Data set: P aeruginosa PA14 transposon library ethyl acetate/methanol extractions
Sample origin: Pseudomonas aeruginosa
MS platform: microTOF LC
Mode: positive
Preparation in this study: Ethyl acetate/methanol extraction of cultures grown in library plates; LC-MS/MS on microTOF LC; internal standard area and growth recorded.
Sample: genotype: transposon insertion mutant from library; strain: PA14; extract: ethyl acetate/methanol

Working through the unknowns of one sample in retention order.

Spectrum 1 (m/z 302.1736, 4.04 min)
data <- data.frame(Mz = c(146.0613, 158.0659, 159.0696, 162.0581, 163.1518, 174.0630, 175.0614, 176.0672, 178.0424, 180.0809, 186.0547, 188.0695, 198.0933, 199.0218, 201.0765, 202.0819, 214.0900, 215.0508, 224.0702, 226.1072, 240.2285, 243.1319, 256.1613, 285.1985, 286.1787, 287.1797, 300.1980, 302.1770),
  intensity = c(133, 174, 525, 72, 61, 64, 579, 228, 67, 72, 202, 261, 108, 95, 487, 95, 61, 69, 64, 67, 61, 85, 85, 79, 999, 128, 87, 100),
  assignment = c("C9H8NO+ (loss of C9H16O2)", NA, NA, NA, NA, NA, NA, NA, NA, NA, "C11H8NO2+ (loss of C7H16O)", "C11H10NO2+ (loss of C7H14O)", "C13H12NO+ (loss of C5H12O2)", NA, NA, NA, NA, NA, NA, NA, NA, NA, NA, NA, NA, NA, NA, "precursor"))
Best ion formula, uncertain: C18H24NO3+. A better scan would help confirm this. Confidence 0.72.

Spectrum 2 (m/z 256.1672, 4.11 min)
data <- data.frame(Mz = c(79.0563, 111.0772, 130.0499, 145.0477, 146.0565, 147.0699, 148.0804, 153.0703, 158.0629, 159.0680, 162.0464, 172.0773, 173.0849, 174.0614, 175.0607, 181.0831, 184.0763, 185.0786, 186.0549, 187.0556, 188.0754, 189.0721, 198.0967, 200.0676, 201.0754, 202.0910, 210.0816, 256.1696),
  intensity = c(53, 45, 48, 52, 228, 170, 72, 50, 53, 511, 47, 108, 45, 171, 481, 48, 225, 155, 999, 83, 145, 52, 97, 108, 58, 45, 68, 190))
Best ion formula, uncertain: C17H22NO+. Much of the strong signal is not assigned to this ion.

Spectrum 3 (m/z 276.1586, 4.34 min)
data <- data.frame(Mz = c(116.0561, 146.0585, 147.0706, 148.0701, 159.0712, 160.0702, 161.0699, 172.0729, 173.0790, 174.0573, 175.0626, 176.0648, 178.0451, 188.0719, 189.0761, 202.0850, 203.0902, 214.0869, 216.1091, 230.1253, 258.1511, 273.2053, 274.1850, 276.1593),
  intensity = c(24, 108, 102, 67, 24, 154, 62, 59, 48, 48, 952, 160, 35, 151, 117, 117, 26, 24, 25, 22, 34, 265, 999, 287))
Likely formula C16H21NO3 ([M+H]+, ion C16H22NO3+).

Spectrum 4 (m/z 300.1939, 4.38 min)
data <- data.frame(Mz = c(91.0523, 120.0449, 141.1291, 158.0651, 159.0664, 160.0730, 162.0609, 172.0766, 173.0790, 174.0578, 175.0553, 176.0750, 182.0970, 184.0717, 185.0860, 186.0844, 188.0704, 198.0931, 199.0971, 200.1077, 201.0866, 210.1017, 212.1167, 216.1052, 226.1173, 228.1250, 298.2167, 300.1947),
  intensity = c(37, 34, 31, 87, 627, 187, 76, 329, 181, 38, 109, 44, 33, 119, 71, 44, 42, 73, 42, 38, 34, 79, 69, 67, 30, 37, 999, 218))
Likely formula C19H25NO2 ([M+H]+, ion C19H26NO2+). Much of the strong signal is not assigned to this ion.

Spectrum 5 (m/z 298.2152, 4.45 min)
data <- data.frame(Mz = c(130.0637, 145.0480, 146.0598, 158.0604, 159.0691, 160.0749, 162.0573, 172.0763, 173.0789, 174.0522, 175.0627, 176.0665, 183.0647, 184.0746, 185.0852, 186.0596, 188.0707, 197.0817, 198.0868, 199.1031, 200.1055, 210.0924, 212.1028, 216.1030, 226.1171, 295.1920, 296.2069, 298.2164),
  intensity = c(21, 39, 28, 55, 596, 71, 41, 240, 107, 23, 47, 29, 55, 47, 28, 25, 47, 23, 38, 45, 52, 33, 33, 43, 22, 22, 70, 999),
  assignment = c(NA, NA, "C9H8NO+ (loss of C11H20)", "C10H8NO+ (loss of C10H20)", NA, NA, NA, "C11H10NO+ (loss of C9H18)", NA, NA, NA, NA, NA, "C12H10NO+ (loss of C8H18)", NA, NA, NA, NA, NA, NA, "C13H14NO+ (loss of C7H14)", NA, NA, NA, NA, NA, NA, "precursor"))
Best ion formula, uncertain: C20H28NO+. A better scan would help confirm this. Confidence 0.59.

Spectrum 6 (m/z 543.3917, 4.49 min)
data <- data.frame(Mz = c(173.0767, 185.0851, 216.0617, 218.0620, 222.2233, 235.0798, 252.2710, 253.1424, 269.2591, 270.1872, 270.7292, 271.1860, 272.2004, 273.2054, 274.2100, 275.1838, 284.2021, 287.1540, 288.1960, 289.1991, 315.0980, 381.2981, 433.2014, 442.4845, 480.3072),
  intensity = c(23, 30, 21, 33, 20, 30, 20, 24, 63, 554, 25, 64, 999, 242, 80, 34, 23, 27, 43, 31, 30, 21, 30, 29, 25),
  assignment = c(NA, NA, NA, NA, NA, NA, NA, NA, "C16H33N2O+", "C18H24NO+", NA, NA, "C18H26NO+", NA, NA, NA, NA, NA, "C18H26NO2+", NA, NA, NA, NA, NA, NA))
Best ion formula, uncertain: C36H51N2O2+. Confidence 0.76.

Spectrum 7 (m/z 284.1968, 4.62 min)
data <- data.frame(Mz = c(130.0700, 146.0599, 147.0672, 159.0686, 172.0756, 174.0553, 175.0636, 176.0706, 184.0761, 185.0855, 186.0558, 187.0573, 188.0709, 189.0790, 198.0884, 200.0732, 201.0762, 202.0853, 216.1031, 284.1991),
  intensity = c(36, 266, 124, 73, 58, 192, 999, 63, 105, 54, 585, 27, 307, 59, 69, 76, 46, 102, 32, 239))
Reads as calcium adduct ion (CaC13H30N3O+). Confidence 0.91.

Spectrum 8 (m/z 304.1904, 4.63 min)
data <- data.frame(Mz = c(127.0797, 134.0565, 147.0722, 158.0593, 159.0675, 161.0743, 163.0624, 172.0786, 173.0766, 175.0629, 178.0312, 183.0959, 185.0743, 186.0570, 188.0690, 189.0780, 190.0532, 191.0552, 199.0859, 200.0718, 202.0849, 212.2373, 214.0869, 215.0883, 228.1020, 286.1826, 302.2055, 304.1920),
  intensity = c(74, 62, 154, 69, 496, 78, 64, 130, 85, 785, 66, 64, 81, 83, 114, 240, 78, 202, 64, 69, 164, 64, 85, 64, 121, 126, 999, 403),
  assignment = c(NA, NA, NA, "C10H8NO+ (loss of C8H18O2)", NA, NA, NA, NA, NA, NA, NA, NA, NA, NA, "C11H10NO2+ (loss of C7H16O)", NA, NA, NA, NA, NA, "C12H12NO2+ (loss of C6H14O)", NA, NA, NA, NA, "C18H24NO2+ (loss of H2O)", NA, "precursor"))
Best ion formula, uncertain: C18H26NO3+. Confidence 0.59.

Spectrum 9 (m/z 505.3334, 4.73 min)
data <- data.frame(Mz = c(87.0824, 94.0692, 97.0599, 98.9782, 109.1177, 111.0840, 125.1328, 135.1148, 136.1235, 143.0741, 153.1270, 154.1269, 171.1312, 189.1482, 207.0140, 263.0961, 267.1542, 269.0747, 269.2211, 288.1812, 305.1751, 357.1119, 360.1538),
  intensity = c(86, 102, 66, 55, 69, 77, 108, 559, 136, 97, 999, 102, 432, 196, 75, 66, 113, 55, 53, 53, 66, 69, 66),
  assignment = c(NA, NA, NA, NA, NA, NA, "C9H17+", NA, NA, NA, "C10H17O+", NA, NA, "C10H21O3+", "C6H7O8+", NA, NA, NA, NA, NA, NA, NA, NA))
Tentatively Rha-C10-C10, CCCCCCCC(CC(=O)O)OC(=O)CC(CCCCCCC)OC1OC(C)C(O)C(O)C1O or a related isomer (C26H48O9, [M+H]+). Class: Fatty Acyls. Confidence 0.68.
Candidates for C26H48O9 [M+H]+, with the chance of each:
0.68 Rha-C10-C10, CCCCCCCC(CC(=O)O)OC(=O)CC(CCCCCCC)OC1OC(C)C(O)C(O)C1O
0.32 something else

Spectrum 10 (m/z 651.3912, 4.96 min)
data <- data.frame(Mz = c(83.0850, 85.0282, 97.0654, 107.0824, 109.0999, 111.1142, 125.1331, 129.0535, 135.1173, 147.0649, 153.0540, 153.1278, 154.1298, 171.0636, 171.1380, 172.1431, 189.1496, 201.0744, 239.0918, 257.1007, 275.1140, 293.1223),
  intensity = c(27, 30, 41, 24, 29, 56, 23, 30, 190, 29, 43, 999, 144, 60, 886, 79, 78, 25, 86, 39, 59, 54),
  assignment = c(NA, NA, "C6H9O+", NA, NA, NA, NA, NA, "C10H15+", NA, "C8H9O3+", "C10H17O+", NA, "C8H11O4+", "C10H19O2+", NA, "C10H21O3+", NA, "C12H15O5+", NA, "C12H19O7+", "C12H21O8+"))
Tentatively Rha-Rha-C10-C10, CCCCCCCC(CC(=O)O)OC(=O)CC(CCCCCCC)OC1OC(C)C(O)C(O)C1OC1OC(C)C(O)C(O)C1O or a related isomer (C32H58O13, [M+H]+). Class: Fatty Acyls. Confidence 0.62.
Candidates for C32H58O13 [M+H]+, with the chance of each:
0.62 Rha-Rha-C10-C10, CCCCCCCC(CC(=O)O)OC(=O)CC(CCCCCCC)OC1OC(C)C(O)C(O)C1OC1OC(C)C(O)C(O)C1O
0.12 CCCCCCCC(CC(=O)O)OC(=O)CC(CCCCCCC)OC1OC(C)C(O)C(OC2OC(C)C(O)C(O)C2O)C1O
0.26 something else

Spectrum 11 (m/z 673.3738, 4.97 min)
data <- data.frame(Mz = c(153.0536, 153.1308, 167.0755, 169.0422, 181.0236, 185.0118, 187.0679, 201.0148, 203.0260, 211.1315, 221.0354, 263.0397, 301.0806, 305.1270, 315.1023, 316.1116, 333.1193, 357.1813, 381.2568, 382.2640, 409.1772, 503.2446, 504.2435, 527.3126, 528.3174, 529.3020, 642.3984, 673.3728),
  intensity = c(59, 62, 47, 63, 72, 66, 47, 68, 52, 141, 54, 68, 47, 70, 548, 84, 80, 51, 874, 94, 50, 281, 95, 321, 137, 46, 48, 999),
  assignment = c(NA, NA, NA, NA, NA, NA, NA, NA, NA, NA, NA, NA, NA, NA, NA, NA, NA, NA, "C20H38NaO5+", NA, NA, NA, NA, NA, NA, NA, NA, "precursor"))
Tentatively Rha-Rha-C10-C10, CCCCCCCC(CC(=O)O)OC(=O)CC(CCCCCCC)OC1OC(C)C(O)C(O)C1OC1OC(C)C(O)C(O)C1O or a related isomer (C32H58O13, [M+Na]+). Class: Fatty Acyls. Confidence 0.63.
Candidates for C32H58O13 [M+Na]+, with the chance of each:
0.63 Rha-Rha-C10-C10, CCCCCCCC(CC(=O)O)OC(=O)CC(CCCCCCC)OC1OC(C)C(O)C(O)C1OC1OC(C)C(O)C(O)C1O
0.06 CCCCCCCC(CC(=O)O)OC(=O)CC(CCCCCCC)OC1OC(C)C(O)C(OC2OC(C)C(O)C(O)C2O)C1O
0.05 CCCCCCCC(CC(=O)O)OC(=O)CC(CCCCCCC)OC1(OC2OC(C)C(O)C(O)C2O)COC(C)C(O)C1O
0.04 CCCCCC(C)C(CC(=O)O)OC(=O)CC(OC1OC(C)C(O)C(O)C1OC1OC(C)C(O)C(O)C1O)C(C)CCCCC
0.22 something else

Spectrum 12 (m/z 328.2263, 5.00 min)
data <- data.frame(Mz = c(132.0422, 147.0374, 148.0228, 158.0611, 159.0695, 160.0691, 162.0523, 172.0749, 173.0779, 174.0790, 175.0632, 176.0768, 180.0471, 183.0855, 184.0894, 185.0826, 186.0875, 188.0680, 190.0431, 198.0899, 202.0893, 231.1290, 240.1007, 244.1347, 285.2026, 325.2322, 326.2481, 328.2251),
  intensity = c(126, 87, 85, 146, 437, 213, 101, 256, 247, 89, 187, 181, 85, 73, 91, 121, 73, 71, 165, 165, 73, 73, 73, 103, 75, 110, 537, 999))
Best ion formula, uncertain: C21H30NO2+.

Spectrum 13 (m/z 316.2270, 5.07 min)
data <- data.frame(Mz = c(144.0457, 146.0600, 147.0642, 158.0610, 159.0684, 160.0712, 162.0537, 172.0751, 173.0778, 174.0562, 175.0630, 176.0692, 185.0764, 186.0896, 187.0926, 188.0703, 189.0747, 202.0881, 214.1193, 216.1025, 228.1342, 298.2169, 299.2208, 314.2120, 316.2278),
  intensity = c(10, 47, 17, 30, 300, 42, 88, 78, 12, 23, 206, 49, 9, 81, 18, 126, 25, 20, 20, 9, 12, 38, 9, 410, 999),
  assignment = c(NA, "C9H8NO+ (loss of C11H22O)", NA, "C10H8NO+ (loss of C10H22O)", NA, NA, "C9H8NO2+ (loss of C11H22)", "C11H10NO+ (loss of C9H20O)", NA, "C10H8NO2+ (loss of C10H22)", NA, NA, NA, "C12H12NO+ (loss of C8H18O)", NA, "C11H10NO2+ (loss of C9H20)", NA, "C12H12NO2+ (loss of C8H18)", NA, NA, NA, "C20H28NO+ (loss of H2O)", NA, NA, "precursor"))
Likely formula C20H29NO2 ([M+H]+, ion C20H30NO2+). Confidence 0.98.
Candidates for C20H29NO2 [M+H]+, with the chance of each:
0.50 1-hydroxy-2-undecylquinolin-4-one, CCCCCCCCCCCc1cc(=O)c2ccccc2n1O
0.07 3-hydroxy-2-undecyl-1H-quinolin-4-one, CCCCCCCCCCCc1[nH]c2ccccc2c(=O)c1O
0.04 2-decyl-1-hydroxy-3-methylquinolin-4-one, CCCCCCCCCCc1c(C)c(=O)c2ccccc2n1O
0.39 something else

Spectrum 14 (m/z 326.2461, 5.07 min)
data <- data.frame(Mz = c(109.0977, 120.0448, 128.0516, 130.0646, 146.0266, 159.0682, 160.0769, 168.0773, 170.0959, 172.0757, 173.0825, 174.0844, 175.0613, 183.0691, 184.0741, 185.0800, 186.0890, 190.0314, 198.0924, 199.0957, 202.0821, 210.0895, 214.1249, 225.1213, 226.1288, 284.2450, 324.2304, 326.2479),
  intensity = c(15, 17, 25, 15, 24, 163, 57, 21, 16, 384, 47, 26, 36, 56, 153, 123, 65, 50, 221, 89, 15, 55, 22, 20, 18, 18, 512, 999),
  assignment = c(NA, NA, NA, NA, NA, NA, "C10H10NO+ (loss of C12H22)", NA, NA, "C11H10NO+ (loss of C11H22)", NA, NA, NA, NA, "C12H10NO+ (loss of C10H22)", NA, NA, NA, "C13H12NO+ (loss of C9H20)", NA, NA, NA, "C14H16NO+ (loss of C8H16)", NA, NA, NA, NA, "precursor"))
Likely formula C22H31NO ([M+H]+, ion C22H32NO+). Class: Quinolines and derivatives. Confidence 0.97.
Candidates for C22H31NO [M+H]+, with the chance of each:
0.30 2-[(E)-tridec-4-enyl]-1H-quinolin-4-one, CCCCCCCCC=CCCCc1cc(=O)c2ccccc2[nH]1
0.08 3-[(E)-dodec-1-enyl]-2-methyl-1H-quinolin-4-one, CCCCCCCCCCC=Cc1c(C)[nH]c2ccccc2c1=O
0.62 something else

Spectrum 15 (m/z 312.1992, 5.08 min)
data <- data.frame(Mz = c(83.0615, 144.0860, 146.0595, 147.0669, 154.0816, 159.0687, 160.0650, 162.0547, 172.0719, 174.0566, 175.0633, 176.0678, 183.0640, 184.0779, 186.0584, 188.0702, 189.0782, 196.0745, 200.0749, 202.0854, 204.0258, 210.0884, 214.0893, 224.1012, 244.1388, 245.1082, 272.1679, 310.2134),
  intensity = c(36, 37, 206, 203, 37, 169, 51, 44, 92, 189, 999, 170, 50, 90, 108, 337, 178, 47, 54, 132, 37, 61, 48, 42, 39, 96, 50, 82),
  assignment = c(NA, NA, "C9H8NO+ (loss of C11H18O)", NA, NA, NA, NA, "C9H8NO2+ (loss of C11H18)", NA, "C10H8NO2+ (loss of C10H18)", NA, NA, NA, NA, NA, "C11H10NO2+ (loss of C9H16)", NA, "C13H10NO+ (loss of C7H16O)", NA, "C12H12NO2+ (loss of C8H14)", NA, NA, NA, NA, NA, NA, NA, NA))
Best ion formula, uncertain: C20H26NO2+. A better scan would help confirm this. Confidence 0.71.

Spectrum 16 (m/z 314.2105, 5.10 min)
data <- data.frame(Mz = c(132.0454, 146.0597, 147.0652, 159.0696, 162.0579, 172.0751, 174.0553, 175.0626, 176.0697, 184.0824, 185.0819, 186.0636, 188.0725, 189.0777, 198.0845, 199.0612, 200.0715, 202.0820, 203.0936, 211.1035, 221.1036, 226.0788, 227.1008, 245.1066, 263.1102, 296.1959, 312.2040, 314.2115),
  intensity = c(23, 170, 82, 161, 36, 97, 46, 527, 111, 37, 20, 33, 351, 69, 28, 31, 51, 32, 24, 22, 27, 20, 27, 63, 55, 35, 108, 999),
  assignment = c("C8H6NO+ (loss of C12H22O)", "C9H8NO+ (loss of C11H20O)", NA, NA, NA, "C11H10NO+ (loss of C9H18O)", "C10H8NO2+ (loss of C10H20)", NA, "C10H10NO2+ (loss of C10H18)", NA, NA, NA, "C11H10NO2+ (loss of C9H18)", NA, NA, NA, "C12H10NO2+ (loss of C8H18)", NA, NA, NA, NA, NA, NA, NA, NA, NA, NA, NA))
Likely formula C20H27NO2 ([M+H]+, ion C20H28NO2+). A better scan would help confirm this. Confidence 0.75.
Candidates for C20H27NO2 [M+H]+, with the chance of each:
0.28 1-hydroxy-2-[(Z)-undec-4-enyl]quinolin-4-one, CCCCCCC=CCCCc1cc(=O)c2ccccc2n1O
0.05 1-methoxy-3-methyl-2-[(E)-non-2-enyl]quinolin-4-one, CCCCCCC=CCc1c(C)c(=O)c2ccccc2n1OC
0.67 something else

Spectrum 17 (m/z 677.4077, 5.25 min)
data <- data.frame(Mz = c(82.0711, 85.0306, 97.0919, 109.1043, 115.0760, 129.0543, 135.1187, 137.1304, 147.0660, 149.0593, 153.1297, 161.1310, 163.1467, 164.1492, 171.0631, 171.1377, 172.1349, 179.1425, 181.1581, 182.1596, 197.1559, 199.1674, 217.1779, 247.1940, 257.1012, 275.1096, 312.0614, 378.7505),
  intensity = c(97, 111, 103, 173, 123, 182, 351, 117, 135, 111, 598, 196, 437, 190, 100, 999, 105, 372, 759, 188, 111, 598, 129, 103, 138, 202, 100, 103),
  assignment = c(NA, NA, NA, NA, "C6H11O2+", "C6H9O3+", NA, NA, "C6H11O4+", "C9H9O2+", NA, "C12H17+", "C12H19+", NA, "C8H11O4+", "C10H19O2+", NA, "C12H19O+", "C12H21O+", NA, "C12H21O2+", "C12H23O2+", "C12H25O3+", NA, "C12H17O6+", NA, NA, NA))
Best ion formula, uncertain: C34H61O13+. A better scan would help confirm this. Confidence 0.71.
Candidates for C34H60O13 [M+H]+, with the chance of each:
0.19 CCCCCC=CCCC(CC(=O)OC(CCCCCCC)CC(=O)O)OC1OC(C)C(O)C(O)C1OC1OC(C)C(O)C(O)C1O
0.10 CCCCCCC=CCC(CC(=O)O)OC(=O)CC(CCCCCCC)OC1OC(C)C(O)C(O)C1OC1OC(C)C(O)C(O)C1O
0.71 something else

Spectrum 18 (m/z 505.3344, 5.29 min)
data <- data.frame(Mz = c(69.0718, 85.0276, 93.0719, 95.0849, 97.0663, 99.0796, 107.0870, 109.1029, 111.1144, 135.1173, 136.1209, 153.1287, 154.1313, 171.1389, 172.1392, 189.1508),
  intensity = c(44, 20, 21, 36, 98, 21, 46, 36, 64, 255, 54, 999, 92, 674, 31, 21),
  assignment = c(NA, NA, NA, NA, "C6H9O+", NA, "C8H11+", NA, NA, "C10H15+", NA, "C10H17O+", NA, "C10H19O2+", NA, NA))
Likely Rha-C10-C10, CCCCCCCC(CC(=O)O)OC(=O)CC(CCCCCCC)OC1OC(C)C(O)C(O)C1O or a close isomer (C26H48O9, [M+H]+). Class: Fatty Acyls. Confidence 0.79.
Candidates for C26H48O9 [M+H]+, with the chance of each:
0.79 Rha-C10-C10, CCCCCCCC(CC(=O)O)OC(=O)CC(CCCCCCC)OC1OC(C)C(O)C(O)C1O
0.21 something else

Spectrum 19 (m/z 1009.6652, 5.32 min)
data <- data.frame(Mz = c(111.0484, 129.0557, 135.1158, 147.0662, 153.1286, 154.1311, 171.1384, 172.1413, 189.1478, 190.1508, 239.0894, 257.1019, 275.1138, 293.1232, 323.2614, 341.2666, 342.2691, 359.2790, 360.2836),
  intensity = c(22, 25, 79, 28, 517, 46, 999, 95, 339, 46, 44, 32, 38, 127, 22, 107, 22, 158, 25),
  assignment = c(NA, NA, "C10H15+", NA, "C10H17O+", NA, "C10H19O2+", NA, "C10H21O3+", NA, "C12H15O5+", NA, NA, "C12H21O8+", NA, "C20H37O4+", NA, "C20H39O5+", NA))
Best ion formula, uncertain: C52H97O18+. Confidence 0.71.
Candidates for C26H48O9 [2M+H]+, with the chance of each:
0.30 Rha-C10-C10, CCCCCCCC(CC(=O)O)OC(=O)CC(CCCCCCC)OC1OC(C)C(O)C(O)C1O
0.70 something else
